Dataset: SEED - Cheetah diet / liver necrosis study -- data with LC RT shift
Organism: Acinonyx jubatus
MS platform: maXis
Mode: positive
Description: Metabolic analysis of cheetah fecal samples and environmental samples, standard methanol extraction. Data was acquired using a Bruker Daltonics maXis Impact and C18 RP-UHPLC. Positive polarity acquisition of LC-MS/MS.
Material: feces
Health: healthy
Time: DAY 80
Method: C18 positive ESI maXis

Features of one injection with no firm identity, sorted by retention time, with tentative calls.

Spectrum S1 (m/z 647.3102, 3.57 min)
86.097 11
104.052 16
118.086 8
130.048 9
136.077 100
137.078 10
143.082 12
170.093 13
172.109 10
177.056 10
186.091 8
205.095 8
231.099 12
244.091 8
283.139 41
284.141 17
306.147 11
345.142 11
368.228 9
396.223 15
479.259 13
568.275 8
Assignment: Small ions: 170.093 C7H12N3O2+, 143.082 C6H11N2O2+, 136.077 C8H10NO+, 118.086 C5H12NO2+, 86.097 C5H12N+.

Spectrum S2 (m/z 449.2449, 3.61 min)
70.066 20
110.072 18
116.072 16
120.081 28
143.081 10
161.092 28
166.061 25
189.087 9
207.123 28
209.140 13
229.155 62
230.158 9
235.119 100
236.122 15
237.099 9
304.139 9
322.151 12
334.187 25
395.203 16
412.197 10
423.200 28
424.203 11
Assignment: Reads as magnesium adduct ion (MgC17H37N4O8+).

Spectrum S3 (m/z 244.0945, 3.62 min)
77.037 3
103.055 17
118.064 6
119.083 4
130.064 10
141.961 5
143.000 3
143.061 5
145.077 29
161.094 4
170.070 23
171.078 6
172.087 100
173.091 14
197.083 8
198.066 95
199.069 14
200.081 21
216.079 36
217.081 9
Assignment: Small ions: 172.087 C10H10N3+, 103.055 C8H7+.

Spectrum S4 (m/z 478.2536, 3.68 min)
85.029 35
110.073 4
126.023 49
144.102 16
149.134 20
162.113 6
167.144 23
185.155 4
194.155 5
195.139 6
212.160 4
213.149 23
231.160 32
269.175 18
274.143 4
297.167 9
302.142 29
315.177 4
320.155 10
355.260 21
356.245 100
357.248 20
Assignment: Small ions: 167.144 C11H19O+, 162.113 C7H16NO3+, 149.134 C11H17+, 85.029 C4H5O2+.

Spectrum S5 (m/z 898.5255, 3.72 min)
171.113 4 C8H15N2O2+
173.092 4 C7H13N2O3+
296.163 4
339.168 3
341.184 6
409.245 8
413.199 3
438.233 4
443.283 5
496.273 4
522.320 4
540.341 100
541.343 39
542.347 3
597.326 4
627.373 12
628.365 3
654.349 4
749.418 6
767.435 12
768.434 7
898.525 32 C41H72N9O13+ precursor
Assignment: Best ion formula, uncertain: C41H72N9O13+.

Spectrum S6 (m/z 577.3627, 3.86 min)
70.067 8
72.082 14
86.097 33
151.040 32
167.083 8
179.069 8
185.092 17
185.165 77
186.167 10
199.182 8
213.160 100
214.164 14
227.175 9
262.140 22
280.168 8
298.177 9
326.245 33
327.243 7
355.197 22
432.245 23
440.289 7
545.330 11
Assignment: Small ions: 86.097 C5H12N+, 72.082 C4H10N+.

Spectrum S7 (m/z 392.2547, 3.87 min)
86.098 14
103.055 4 C8H7+
120.081 100 C8H10N+
121.085 14
233.166 23 C14H21N2O+
245.185 7
261.158 3
Assignment: Tentatively Phe-Leu-Ile, CCC(C)C(NC(=O)C(CC(C)C)NC(=O)C(N)Cc1ccccc1)C(=O)O or a related isomer (C21H33N3O4, [M+H]+). Class: Polypeptides.

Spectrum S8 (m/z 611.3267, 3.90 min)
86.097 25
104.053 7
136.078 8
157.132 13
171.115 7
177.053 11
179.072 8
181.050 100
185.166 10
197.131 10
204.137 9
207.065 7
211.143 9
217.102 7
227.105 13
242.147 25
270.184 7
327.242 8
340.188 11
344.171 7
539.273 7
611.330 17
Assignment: Small ions: 86.097 C5H12N+.

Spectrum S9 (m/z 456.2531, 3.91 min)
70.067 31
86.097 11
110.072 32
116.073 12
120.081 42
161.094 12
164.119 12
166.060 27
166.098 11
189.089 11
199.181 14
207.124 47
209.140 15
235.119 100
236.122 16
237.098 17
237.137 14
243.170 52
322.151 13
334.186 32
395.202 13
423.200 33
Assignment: Small ions: 166.098 C8H12N3O+, 120.081 C8H10N+, 110.072 C5H8N3+, 86.097 C5H12N+.

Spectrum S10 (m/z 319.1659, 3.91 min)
106.066 9 C7H8N+
107.049 5 C7H7O+
120.077 3
124.076 5 C7H10NO+
132.080 9
134.060 23 C8H8NO+
135.069 8
136.074 6
138.093 6 C8H12NO+
148.076 100 C9H10NO+
149.077 12
166.086 58 C9H12NO2+
167.090 12
176.072 17 C10H10NO2+
177.076 4
178.085 4
194.082 55 C10H12NO3+
195.087 7
231.149 5
259.137 5
Assignment: C17H23N2O4+; most likely C17H22N2O4 as [M+H]+. No structure assigned.

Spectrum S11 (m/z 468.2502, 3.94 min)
110.071 3
120.081 3
121.087 3
150.055 3
225.138 4
271.144 5 C16H19N2O2+
285.159 25 C17H21N2O2+
286.164 5
343.167 14 C19H23N2O4+
344.173 100 C19H24N2O4+•
345.177 28
468.249 7 C26H34N3O5+ precursor
Assignment: Best ion formula, uncertain: C26H34N3O5+. May be an in-source fragment.

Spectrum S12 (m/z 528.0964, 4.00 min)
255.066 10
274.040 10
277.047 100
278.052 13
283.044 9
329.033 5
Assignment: Ranked ion formulas (unconfirmed): C16H22N3O17+, score 0.08.

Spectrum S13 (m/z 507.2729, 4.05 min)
85.028 12 C4H5O2+
107.085 5 C8H11+
119.086 18 C9H11+
123.082 10 C8H11O+
126.022 40 C2H8NO3S+
137.096 11 C9H13O+
144.102 17 C7H14NO2+
151.040 9 C8H7O3+
175.148 19 C13H19+
185.135 17
201.124 6 C9H17N2O3+
203.143 31 C14H19O+
213.123 17
221.154 54 C14H21O2+
222.157 7
323.191 5 C15H31O5S+
346.166 10
381.275 14 C21H37N2O4+
382.258 100 C21H36NO5+
383.261 26
384.269 7
507.273 79 C23H43N2O8S+ precursor
Assignment: Best ion formula, uncertain: C23H43N2O8S+.

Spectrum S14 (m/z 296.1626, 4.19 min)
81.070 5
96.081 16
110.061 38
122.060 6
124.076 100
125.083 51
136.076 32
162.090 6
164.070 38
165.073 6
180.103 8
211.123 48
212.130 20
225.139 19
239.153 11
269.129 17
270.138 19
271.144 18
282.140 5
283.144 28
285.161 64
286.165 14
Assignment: Small ions: 136.076 C8H10NO+, 124.076 C7H10NO+, 110.061 C6H8NO+, 96.081 C6H10N+, 81.070 C6H9+.

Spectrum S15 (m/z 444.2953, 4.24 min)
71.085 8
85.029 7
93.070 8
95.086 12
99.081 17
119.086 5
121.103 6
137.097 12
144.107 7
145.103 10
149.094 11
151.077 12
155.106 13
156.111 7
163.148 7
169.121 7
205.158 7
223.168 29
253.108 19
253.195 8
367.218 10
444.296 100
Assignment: Best ion formula, uncertain: C23H42NO7+. This scan alone may not settle the call.

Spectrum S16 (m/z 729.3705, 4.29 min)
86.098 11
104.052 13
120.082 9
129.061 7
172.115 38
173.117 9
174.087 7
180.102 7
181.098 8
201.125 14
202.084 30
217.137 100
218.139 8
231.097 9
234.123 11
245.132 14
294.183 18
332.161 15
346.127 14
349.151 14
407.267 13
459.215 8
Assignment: No confident match or formula.

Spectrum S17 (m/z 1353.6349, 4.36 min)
109.029 33 C6H5O2+
127.039 25 C6H7O3+
141.018 12
145.050 10 C6H9O4+
163.060 21 C6H11O5+
169.051 77 C8H9O4+
170.052 12
187.061 50 C8H11O5+
188.063 8
207.175 8 C14H23O+
229.075 12
247.082 100 C10H15O7+
248.086 16
379.125 14 C15H23O11+
421.348 52 C30H45O+
422.349 26
439.359 75 C30H47O2+
440.360 27
457.367 47 C30H49O3+
458.373 22
459.374 8
615.390 15
Assignment: C63H101O31+; most likely C63H100O31 as [M+H]+. No structure assigned. Class: Organooxygen compounds.
Ranked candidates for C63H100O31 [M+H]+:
  0.07 CC(=O)OCC1OC(OC2C(O)COC(OC3C(O)C(C)(C)CC4C5=CCC6C7(C)CCC(OC8OC(C(=O)O)C(O)C(O)C8OC8OC(CO)C(O)C(O)C8OC8OC(CO)C(O)C(O)C8O)C(C)(CO)C7CCC6(C)C5(C)CCC43C)C2O)C(O)C(O)C1OC(C)=O (in silico)
  0.05 CC(=O)OCC1OC(OC2C(O)COC(OC3C(O)C(C)(C)CC4C5=CCC6C7(C)CCC(OC8OC(C(=O)O)C(O)C(O)C8OC8OC(CO)C(O)C(O)C8OC8OC(CO)C(O)C(O)C8O)C(C)(CO)C7CCC6(C)C5(C)CCC43C)C2O)C(O)C(OC(C)=O)C1O (in silico)
  0.88 something else

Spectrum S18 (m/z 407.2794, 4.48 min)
143.085 15 C11H11+
145.101 21 C11H13+
157.099 16
159.117 29 C12H15+
161.134 13
185.133 18 C14H17+
197.134 35 C15H17+
199.150 22
211.147 19
213.165 59 C16H21+
214.169 17
225.166 18
243.140 37
307.242 79 C23H31+
308.244 22
325.252 25
335.236 30 C24H31O+ loss of H8O4
342.993 14
353.248 100 C24H33O2+ loss of 3 H2O
354.251 22
361.000 17
371.258 20 C24H35O3+ loss of 2 H2O
Assignment: Likely 3-alpha-7-beta-12-keto, CC(CCC(=O)O)C1CCC2C3C(O)CC4CC(O)CCC4(C)C3CC(=O)C12C (C24H38O5, [M+H]+). Class: Steroids and steroid derivatives.
Ranked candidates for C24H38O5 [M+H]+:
  0.78 3-alpha-7-beta-12-keto, CC(CCC(=O)O)C1CCC2C3C(O)CC4CC(O)CCC4(C)C3CC(=O)C12C
  0.03 CC(CCC(=O)O)C1CC(=O)C2C3CCC4CC(O)CCC4(C)C3CC(O)C12C
  0.19 something else

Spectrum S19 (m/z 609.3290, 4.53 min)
124.076 6 C7H10NO+
180.102 100 C10H14NO2+
181.106 12
287.139 3
303.171 37 C17H23N2O3+
304.175 8
484.245 5 C26H34N3O6+
Assignment: C33H45N4O7+; most likely C33H44N4O7 as [M+H]+. No structure assigned. Class: Tetrapyrroles and derivatives.
Ranked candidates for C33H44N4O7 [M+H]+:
  0.30 CCC1=C(C)C(Cc2[nH]c(Cc3[nH]c(CC4NC(=O)C(C)=C4CCO)c(C)c3CCC(=O)O)c(CCC(=O)O)c2C)NC1=O
  0.04 CC=C1C(=O)NC(Cc2[nH]c(Cc3[nH]c(=CC4NC(=O)C(C)C4CC)c(=CO)c3CCC(=O)O)c(CCC(=O)O)c2C)C1C
  0.04 CCC1C(=O)NC(Cc2[nH]c(Cc3[nH]c(C=C4NC(=O)C(C)C4CC)c(C)c3CCC(=O)O)c(CCC(=O)O)c2C)C1=CO
  0.62 something else

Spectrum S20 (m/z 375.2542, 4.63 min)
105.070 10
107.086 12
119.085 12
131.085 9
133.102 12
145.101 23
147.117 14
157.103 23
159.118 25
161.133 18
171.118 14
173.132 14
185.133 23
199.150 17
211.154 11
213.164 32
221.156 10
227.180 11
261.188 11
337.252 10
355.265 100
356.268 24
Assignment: Small ions: 161.133 C12H17+, 147.117 C11H15+, 145.101 C11H13+, 133.102 C10H13+, 119.085 C9H11+, 107.086 C8H11+, 105.070 C8H9+.

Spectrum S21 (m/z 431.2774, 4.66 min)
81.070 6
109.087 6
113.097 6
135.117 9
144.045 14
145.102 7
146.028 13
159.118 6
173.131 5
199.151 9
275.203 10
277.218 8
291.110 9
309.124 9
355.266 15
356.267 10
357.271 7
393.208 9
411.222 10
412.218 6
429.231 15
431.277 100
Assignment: Best ion formula, uncertain: C24H40NaO5+. This scan alone may not settle the call.

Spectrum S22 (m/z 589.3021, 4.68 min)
299.139 6 C17H19N2O3+
301.156 3
333.182 5 C18H25N2O4+
346.193 15 C22H24N3O+
348.207 23 C22H26N3O+
349.212 5
392.200 15
393.200 5
405.204 9 C21H29N2O6+
406.214 20 C24H28N3O3+
407.219 3
421.238 20 C27H33O4+
422.240 6
447.215 7
462.202 3
464.218 100 C26H30N3O5+
465.224 75
466.230 31
467.236 9
589.302 28 C33H41N4O6+ precursor
Assignment: C33H41N4O6+; most likely C33H40N4O6 as [M+H]+. No structure assigned. Class: Tetrapyrroles and derivatives.
Ranked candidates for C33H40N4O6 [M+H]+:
  0.13 CC=C1C(=CC2=NC(=Cc3[nH]c(CC4NC(=O)C(CC)=C4C)c(C)c3CCC(=O)O)C(CCC(=O)O)=C2C)NC(=O)C1C (in silico)
  0.87 something else
